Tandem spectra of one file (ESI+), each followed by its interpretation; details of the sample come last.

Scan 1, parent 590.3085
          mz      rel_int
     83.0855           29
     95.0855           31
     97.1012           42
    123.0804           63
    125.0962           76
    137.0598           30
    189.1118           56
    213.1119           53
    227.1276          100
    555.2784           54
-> Tentative formulas, best first: C28H49NO10P+ 0.65; C33H45NNaO7+ 0.09. Top candidate: [M+H]+ of C28H48NO10P. If C28H49NO10P+: fragments: 227.1276 C12H19O4+, 213.1119 C11H17O4+, 189.1118 C9H17O4+, 137.0598 C8H9O2+, 97.1012 C7H13+, 95.0855 C7H11+, 83.0855 C6H11+. tR 285 s.

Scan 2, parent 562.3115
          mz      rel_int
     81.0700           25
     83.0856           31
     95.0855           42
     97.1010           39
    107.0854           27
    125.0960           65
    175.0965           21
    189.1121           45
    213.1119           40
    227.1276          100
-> Tentative formulas, best first: C29H44N3O8+ 0.36. Fragments with one fitting formula: 107.0854 C8H11+, 97.1010 C7H13+, 95.0855 C7H11+, 83.0856 C6H11+, 81.0700 C6H9+. tR 300 s.

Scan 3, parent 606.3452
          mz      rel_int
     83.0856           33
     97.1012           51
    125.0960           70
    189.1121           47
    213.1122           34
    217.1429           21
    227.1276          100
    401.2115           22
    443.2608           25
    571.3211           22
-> Tentative composition C29H52NO12+. tR 330 s.
Peak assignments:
- m/z 227.1276 C12H19O4+
- m/z 217.1429 C11H21O4+
- m/z 213.1122 C11H17O4+
- m/z 189.1121 C9H17O4+
- m/z 97.1012 C7H13+
- m/z 83.0856 C6H11+

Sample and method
Organism listed for the study: Homo sapiens
Mass spectrometer: Q Exactive
Setting: house
Material: surface swab
Extract: ethanol
Title: Homechem LCMS data
Keywords: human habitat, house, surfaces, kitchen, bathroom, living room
